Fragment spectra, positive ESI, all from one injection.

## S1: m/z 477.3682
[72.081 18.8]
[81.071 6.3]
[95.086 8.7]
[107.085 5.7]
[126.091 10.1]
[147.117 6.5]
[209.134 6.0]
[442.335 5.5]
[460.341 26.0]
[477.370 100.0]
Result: Tentative composition C28H49N2O4+. (p = 0.82). RT 3.8 min.
Annotated peaks: 72.081 = C4H10N+; 81.071 = C6H9+; 95.086 = C7H11+; 107.085 = C8H11+; 126.091 = C7H12NO+; 147.117 = C11H15+; 209.134 = C16H17+; 477.370 = C28H49N2O4+ precursor

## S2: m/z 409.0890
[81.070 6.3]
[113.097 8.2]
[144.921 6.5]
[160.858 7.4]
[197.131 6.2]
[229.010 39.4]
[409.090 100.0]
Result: Tentative composition C20H18NaO8+. (p = 0.72). RT 3.8 min.
Possible structures for C20H18O8 [M+Na]+ (probability): Cleomiscosin A, COc1cc(C2Oc3c(OC)cc4ccc(=O)oc4c3OC2CO)ccc1O, p=0.17; Cleomiscosin B, COc1cc(C2Oc3c(c(OC)cc4ccc(=O)oc34)OC2CO)ccc1O, p=0.06; COc1cc(C2Oc3c(c(CO)cc4ccc(=O)oc34)OC2CO)ccc1O, p=0.03; none of these, p=0.74
Annotated peaks: 81.070 = C6H9+; 229.010 = C10H6NaO5+; 409.090 = C20H18NaO8+ precursor

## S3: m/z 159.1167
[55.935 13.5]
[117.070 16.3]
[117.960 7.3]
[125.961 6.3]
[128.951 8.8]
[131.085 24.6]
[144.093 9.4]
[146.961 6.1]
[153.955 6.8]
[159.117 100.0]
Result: Composition C12H15+; not identified further. A better scan would help confirm this. RT 3.8 min.

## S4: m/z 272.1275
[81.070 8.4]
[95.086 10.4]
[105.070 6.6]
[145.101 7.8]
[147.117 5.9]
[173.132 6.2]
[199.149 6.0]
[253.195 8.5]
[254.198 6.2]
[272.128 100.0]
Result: Tentative composition C16H18NO3+. (p = 0.80). RT 3.8 min.
Annotated peaks: 81.070 = C6H9+; 95.086 = C7H11+; 105.070 = C8H9+; 145.101 = C11H13+; 147.117 = C11H15+; 173.132 = C13H17+; 272.128 = C16H18NO3+ precursor

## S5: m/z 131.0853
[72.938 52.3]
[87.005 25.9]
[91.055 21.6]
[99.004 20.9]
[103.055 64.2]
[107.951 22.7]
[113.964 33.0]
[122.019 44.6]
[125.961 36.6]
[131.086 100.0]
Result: Mass differences fit C2H4 to 103.055. Fragments with one fitting formula: 103.055 C8H7+, 91.055 C7H7+. Possible markers: 91.055 (benzyl or tropylium). No confident formula. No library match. RT 3.9 min.

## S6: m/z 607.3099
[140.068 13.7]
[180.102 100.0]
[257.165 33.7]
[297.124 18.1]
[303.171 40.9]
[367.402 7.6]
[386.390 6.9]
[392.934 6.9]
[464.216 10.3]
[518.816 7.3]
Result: Ion C33H43N4O7+, likely [M+H]+ of C33H42N4O7; structure open. Likely class: Tetrapyrroles and derivatives. A better scan would help confirm this. (p = 0.77). RT 3.9 min.
Annotated peaks: 180.102 = C10H14NO2+; 257.165 = C16H21N2O+; 297.124 = C17H17N2O3+; 303.171 = C17H23N2O3+

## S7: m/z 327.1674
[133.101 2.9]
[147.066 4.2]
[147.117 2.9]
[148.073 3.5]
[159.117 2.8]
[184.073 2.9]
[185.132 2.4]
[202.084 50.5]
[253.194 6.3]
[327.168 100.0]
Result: Tentative composition C17H24N2NaO3+. A better scan would help confirm this. (p = 0.79). RT 3.9 min.
Annotated peaks: 133.101 = C10H13+; 147.117 = C11H15+; 148.073 = C7H11NNaO+; 159.117 = C12H15+; 184.073 = C10H11NNaO+; 185.132 = C14H17+; 202.084 = C10H13NNaO2+; 327.168 = C17H24N2NaO3+ precursor

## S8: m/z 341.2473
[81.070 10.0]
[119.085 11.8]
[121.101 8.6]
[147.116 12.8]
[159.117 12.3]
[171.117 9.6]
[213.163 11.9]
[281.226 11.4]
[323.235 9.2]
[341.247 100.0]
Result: Ion C23H33O2+, likely [M+H-2H2O]+ of C23H36O4; structure open. Likely class: Steroids and steroid derivatives. (p = 0.81). RT 3.9 min.
Possible structures for C23H36O4 [M+H-2H2O]+ (probability): CC(CC(=O)O)C1CCC2C3C=CC4CC(O)CCC4(C)C3CC(O)C12C, p=0.08; CC(CC(=O)O)C1C=CC2C3C(O)CC4CC(O)CCC4(C)C3CCC12C (in silico), p=0.03; none of these, p=0.89
Annotated peaks: 81.070 = C6H9+; 119.085 = C9H11+; 121.101 = C9H13+; 147.116 = C11H15+; 159.117 = C12H15+; 171.117 = C13H15+; 281.226 = C21H29+; 341.247 = C23H33O2+ precursor

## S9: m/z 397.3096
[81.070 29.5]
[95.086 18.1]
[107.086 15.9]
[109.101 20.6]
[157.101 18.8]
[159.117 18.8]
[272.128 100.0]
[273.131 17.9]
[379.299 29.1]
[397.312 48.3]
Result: Composition C27H41O2+; not identified further. Likely class: Steroids and steroid derivatives. (p = 1.00). RT 3.9 min.
Annotated peaks: 81.070 = C6H9+; 95.086 = C7H11+; 107.086 = C8H11+; 109.101 = C8H13+; 157.101 = C12H13+; 159.117 = C12H15+; 379.299 = C27H39O+; 397.312 = C27H41O2+ precursor

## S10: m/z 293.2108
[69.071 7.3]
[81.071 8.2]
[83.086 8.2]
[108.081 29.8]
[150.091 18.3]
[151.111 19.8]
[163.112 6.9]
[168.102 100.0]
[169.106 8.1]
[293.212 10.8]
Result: Composition C18H29O3+; not identified further. Much of the strong signal is not assigned to this ion. RT 3.9 min.

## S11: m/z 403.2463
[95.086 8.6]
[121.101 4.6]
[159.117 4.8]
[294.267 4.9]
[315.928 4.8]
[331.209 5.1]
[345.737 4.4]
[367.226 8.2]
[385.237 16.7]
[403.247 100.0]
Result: Ion C24H35O5+, likely [M+H]+ of C24H34O5; structure open. Likely class: Steroids and steroid derivatives. A better scan would help confirm this. (p = 0.78). RT 4.0 min.
Possible structures for C24H34O5 [M+H]+ (probability): Dehydrocholic acid, CC(CCC(=O)O)C1CCC2C3C(=O)CC4CC(=O)CCC4(C)C3CC(=O)C12C, p=0.30; CC(CCC(=O)O)C1CCC2C3CC(=O)C4CC(=O)CCC4(C)C3CC(=O)C12C, p=0.05; 3,12,15-Trioxo-5beta-cholan-24-oic Acid, CC(CCC(=O)O)C1CC(=O)C2C3CCC4CC(=O)CCC4(C)C3CC(=O)C12C, p=0.05; none of these, p=0.60
Annotated peaks: 95.086 = C7H11+; 121.101 = C9H13+; 159.117 = C12H15+; 367.226 = C24H31O3+; 385.237 = C24H33O4+; 403.247 = C24H35O5+ precursor

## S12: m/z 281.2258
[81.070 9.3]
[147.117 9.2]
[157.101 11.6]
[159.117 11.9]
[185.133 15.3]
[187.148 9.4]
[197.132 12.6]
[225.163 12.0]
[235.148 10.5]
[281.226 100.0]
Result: Tentative composition C21H29+. (p = 0.75). RT 4.0 min.
Possible structures for C21H28 [M+H]+ (probability): C=C(C)C1CCC23CC=CC4CCCC42C=CC(C)=C3C1, p=0.13; C=C=C1CCC2C3CCC4=CC(=C)CCC4C3CCC12C, p=0.06; none of these, p=0.81
Annotated peaks: 81.070 = C6H9+; 147.117 = C11H15+; 157.101 = C12H13+; 159.117 = C12H15+; 185.133 = C14H17+; 187.148 = C14H19+; 197.132 = C15H17+; 225.163 = C17H21+; 281.226 = C21H29+ precursor

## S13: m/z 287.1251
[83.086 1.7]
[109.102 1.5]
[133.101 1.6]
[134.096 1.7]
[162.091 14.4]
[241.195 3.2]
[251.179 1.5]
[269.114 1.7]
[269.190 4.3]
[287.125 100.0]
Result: Ion C15H20NaO4+, likely [M+Na]+ of C15H20O4; structure open. RT 4.0 min.

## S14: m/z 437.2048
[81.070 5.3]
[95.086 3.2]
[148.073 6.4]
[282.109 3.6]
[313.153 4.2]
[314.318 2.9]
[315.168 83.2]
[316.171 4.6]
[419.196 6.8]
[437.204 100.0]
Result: Ion C23H30N2NaO5+, likely [M+Na]+ of C23H30N2O5; structure open. (p = 0.71). RT 4.0 min.
Annotated peaks: 81.070 = C6H9+; 148.073 = C7H11NNaO+; 313.153 = C16H22N2NaO3+; 315.168 = C16H24N2NaO3+; 419.196 = C23H28N2NaO4+; 437.204 = C23H30N2NaO5+ precursor

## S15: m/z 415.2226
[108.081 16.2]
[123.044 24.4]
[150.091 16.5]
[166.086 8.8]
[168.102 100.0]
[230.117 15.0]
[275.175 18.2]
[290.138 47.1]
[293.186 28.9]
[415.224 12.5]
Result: Tentative composition C23H31N2O5+. (p = 0.50). RT 4.1 min.
Annotated peaks: 108.081 = C7H10N+; 123.044 = C7H7O2+; 150.091 = C9H12NO+; 166.086 = C9H12NO2+; 168.102 = C9H14NO2+; 230.117 = C14H16NO2+; 275.175 = C16H23N2O2+; 290.138 = C16H20NO4+; 293.186 = C16H25N2O3+; 415.224 = C23H31N2O5+ precursor

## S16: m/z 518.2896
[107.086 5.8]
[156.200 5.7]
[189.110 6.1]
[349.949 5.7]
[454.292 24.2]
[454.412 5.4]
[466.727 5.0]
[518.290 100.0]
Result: Tentative composition C27H45NNaO5S+. A better scan would help confirm this. (p = 0.69). RT 4.1 min.
Annotated peaks: 107.086 = C8H11+; 454.292 = C26H41NNaO4+; 518.290 = C27H45NNaO5S+ precursor

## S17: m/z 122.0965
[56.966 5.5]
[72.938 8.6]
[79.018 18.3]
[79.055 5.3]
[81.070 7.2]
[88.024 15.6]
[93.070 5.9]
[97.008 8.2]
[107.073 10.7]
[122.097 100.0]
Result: Composition C8H12N+; not identified further. RT 4.1 min.

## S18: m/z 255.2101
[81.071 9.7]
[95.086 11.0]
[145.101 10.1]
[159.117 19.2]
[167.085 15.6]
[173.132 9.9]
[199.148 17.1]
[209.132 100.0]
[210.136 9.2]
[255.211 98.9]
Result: Composition C19H27+; not identified further. RT 4.1 min.

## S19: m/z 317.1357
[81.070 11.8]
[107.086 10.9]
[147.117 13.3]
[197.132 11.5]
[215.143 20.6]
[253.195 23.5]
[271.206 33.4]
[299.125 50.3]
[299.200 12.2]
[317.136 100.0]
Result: Ion C16H22NaO5+, likely [M+Na]+ of C16H22O5; structure open. (p = 0.78). RT 4.1 min.
Annotated peaks: 81.070 = C6H9+; 107.086 = C8H11+; 147.117 = C11H15+; 197.132 = C15H17+; 215.143 = C15H19O+; 299.125 = C16H20NaO4+; 317.136 = C16H22NaO5+ precursor

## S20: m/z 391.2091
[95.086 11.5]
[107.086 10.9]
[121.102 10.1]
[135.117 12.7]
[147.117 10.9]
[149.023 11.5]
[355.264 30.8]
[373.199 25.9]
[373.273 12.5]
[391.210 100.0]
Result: Tentative composition C20H32NaO6+. (p = 0.74). RT 4.1 min.
Annotated peaks: 95.086 = C7H11+; 107.086 = C8H11+; 121.102 = C9H13+; 135.117 = C10H15+; 147.117 = C11H15+; 149.023 = C8H5O3+; 373.199 = C20H30NaO5+; 391.210 = C20H32NaO6+ precursor

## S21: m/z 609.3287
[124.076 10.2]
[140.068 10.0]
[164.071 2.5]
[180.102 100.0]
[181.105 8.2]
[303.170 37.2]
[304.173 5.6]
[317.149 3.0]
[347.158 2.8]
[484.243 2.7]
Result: Tentative composition C33H45N4O7+. Likely class: Tetrapyrroles and derivatives. (p = 0.87). RT 4.1 min.
Annotated peaks: 124.076 = C7H10NO+; 180.102 = C10H14NO2+; 303.170 = C17H23N2O3+

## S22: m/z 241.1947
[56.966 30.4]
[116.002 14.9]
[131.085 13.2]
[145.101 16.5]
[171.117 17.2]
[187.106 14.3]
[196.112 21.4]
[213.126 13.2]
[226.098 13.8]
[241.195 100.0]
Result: Tentative composition C18H25+. (p = 0.82). RT 4.2 min.
Annotated peaks: 131.085 = C10H11+; 145.101 = C11H13+; 171.117 = C13H15+; 241.195 = C18H25+ precursor

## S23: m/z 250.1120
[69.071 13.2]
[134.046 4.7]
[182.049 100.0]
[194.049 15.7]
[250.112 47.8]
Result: Tentatively N-(3-methylbut-2-enyl)-2-methylsulfanyl-7H-purin-6-amine, CSc1nc(NCC=C(C)C)c2[nH]cnc2n1 (C11H15N5S, [M+H]+). (p = 0.62). RT 4.2 min.
Possible structures for C11H15N5S [M+H]+ (probability): N-(3-methylbut-2-enyl)-2-methylsulfanyl-7H-purin-6-amine, CSc1nc(NCC=C(C)C)c2[nH]cnc2n1, p=0.62; none of these, p=0.38
Annotated peaks: 69.071 = C5H9+; 134.046 = C5H4N5+; 182.049 = C6H8N5S+; 194.049 = C7H8N5S+; 250.112 = C11H16N5S+ precursor

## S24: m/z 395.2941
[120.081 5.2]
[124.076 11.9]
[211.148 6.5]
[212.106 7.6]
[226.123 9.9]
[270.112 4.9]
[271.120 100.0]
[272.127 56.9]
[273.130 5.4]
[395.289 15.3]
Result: Composition C27H39O2+; not identified further. A better scan would help confirm this. Much of the strong signal is not assigned to this ion. RT 4.3 min.

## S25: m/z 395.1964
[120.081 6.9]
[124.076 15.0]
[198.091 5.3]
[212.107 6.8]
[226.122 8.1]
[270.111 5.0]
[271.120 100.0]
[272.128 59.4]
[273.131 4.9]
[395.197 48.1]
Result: Tentative composition C23H27N2O4+. A better scan would help confirm this. (p = 0.80). RT 4.3 min.
Annotated peaks: 120.081 = C8H10N+; 124.076 = C7H10NO+; 198.091 = C13H12NO+; 212.107 = C14H14NO+; 226.122 = C15H16NO+; 271.120 = C16H17NO3+•; 272.128 = C16H18NO3+; 395.197 = C23H27N2O4+ precursor

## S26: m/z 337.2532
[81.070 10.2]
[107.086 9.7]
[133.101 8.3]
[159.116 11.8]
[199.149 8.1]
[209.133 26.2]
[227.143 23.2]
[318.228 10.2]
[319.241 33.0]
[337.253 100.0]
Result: Tentative composition C24H33O+. A better scan would help confirm this. (p = 0.89). RT 4.3 min.
Annotated peaks: 81.070 = C6H9+; 107.086 = C8H11+; 133.101 = C10H13+; 159.116 = C12H15+; 199.149 = C15H19+; 209.133 = C16H17+; 227.143 = C16H19O+; 319.241 = C24H31+; 337.253 = C24H33O+ precursor

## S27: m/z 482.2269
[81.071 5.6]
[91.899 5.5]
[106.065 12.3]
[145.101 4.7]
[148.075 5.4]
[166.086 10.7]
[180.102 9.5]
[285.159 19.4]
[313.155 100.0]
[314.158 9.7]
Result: Fragments with one fitting formula: 106.065 C7H8N+, 81.071 C6H9+. Ranked ion formulas (unconfirmed): C22H38NNaO7P+ (83% of fragment height). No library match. RT 4.3 min.

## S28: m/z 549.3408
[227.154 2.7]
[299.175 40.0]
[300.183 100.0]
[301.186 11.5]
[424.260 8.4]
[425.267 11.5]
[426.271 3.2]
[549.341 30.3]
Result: Tentative composition C32H45N4O4+. A better scan would help confirm this. (p = 0.68). RT 4.3 min.
Annotated peaks: 299.175 = C18H23N2O2+; 300.183 = C18H24N2O2+•; 424.260 = C25H34N3O3+; 425.267 = C25H35N3O3+•; 549.341 = C32H45N4O4+ precursor

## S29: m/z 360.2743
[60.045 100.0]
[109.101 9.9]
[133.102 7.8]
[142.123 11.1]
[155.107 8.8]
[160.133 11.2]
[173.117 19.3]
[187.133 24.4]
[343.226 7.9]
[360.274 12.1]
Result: Ion C19H38NO5+, likely [M+H]+ of C19H37NO5; structure open. (p = 0.83). RT 4.3 min.
Annotated peaks: 60.045 = C2H6NO+; 109.101 = C8H13+; 133.102 = C10H13+; 142.123 = C8H16NO+; 155.107 = C9H15O2+; 160.133 = C8H18NO2+; 173.117 = C9H17O3+; 187.133 = C10H19O3+; 360.274 = C19H38NO5+ precursor

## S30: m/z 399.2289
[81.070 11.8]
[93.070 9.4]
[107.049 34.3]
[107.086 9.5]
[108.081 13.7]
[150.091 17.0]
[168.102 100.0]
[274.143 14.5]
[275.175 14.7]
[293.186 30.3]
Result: Ion C23H31N2O4+, likely [M+H]+ of C23H30N2O4; structure open. (p = 0.81). RT 4.3 min.
Annotated peaks: 81.070 = C6H9+; 93.070 = C7H9+; 107.049 = C7H7O+; 107.086 = C8H11+; 108.081 = C7H10N+; 150.091 = C9H12NO+; 168.102 = C9H14NO2+; 274.143 = C16H20NO3+; 275.175 = C16H23N2O2+; 293.186 = C16H25N2O3+

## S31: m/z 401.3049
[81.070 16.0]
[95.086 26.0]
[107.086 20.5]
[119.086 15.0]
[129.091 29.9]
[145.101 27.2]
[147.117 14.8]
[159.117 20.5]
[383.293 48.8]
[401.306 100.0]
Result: Composition C26H41O3+; not identified further. Likely class: Steroids and steroid derivatives. (p = 1.00). RT 4.3 min.
Annotated peaks: 81.070 = C6H9+; 95.086 = C7H11+; 107.086 = C8H11+; 119.086 = C9H11+; 129.091 = C7H13O2+; 145.101 = C11H13+; 147.117 = C11H15+; 159.117 = C12H15+; 401.306 = C26H41O3+ precursor

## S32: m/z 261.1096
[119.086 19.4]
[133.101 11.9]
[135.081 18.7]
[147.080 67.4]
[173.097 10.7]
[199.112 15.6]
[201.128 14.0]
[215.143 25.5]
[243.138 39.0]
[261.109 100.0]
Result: Ion C13H18NaO4+, likely [M+Na]+ of C13H18O4; structure open. A better scan would help confirm this. (p = 0.71). RT 4.4 min.
Annotated peaks: 119.086 = C9H11+; 133.101 = C10H13+; 135.081 = C9H11O+; 147.080 = C10H11O+; 173.097 = C12H13O+; 261.109 = C13H18NaO4+ precursor

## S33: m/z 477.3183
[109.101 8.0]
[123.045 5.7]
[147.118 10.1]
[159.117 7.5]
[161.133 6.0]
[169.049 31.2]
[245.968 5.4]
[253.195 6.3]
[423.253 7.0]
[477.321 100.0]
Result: Fragments with one fitting formula: 161.133 C12H17+, 159.117 C12H15+, 147.118 C11H15+, 123.045 C7H7O2+, 109.101 C8H13+. No confident formula. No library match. RT 4.4 min.

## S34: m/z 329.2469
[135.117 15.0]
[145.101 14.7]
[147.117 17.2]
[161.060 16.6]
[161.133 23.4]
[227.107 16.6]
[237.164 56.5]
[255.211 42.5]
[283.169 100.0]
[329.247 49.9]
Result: Tentative composition C22H33O2+. This spectrum alone may not be enough to confirm it. (p = 0.56). RT 4.4 min.
Annotated peaks: 135.117 = C10H15+; 145.101 = C11H13+; 147.117 = C11H15+; 161.060 = C10H9O2+; 161.133 = C12H17+; 255.211 = C19H27+; 329.247 = C22H33O2+ precursor

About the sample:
Source: Rattus norvegicus
Instrument: Q Exactive
Sample: strain: Sprague Dawley; extract: methanol-water methanol-water (1:1); time: time point 2; latitude and longitude as deposited: 42.06 N, 87.67 W; treatment: control diet; material: feces; method: C18 reverse phase, positive mode, Q Exactive
Data set: ONR Primary - Stool and Plasma
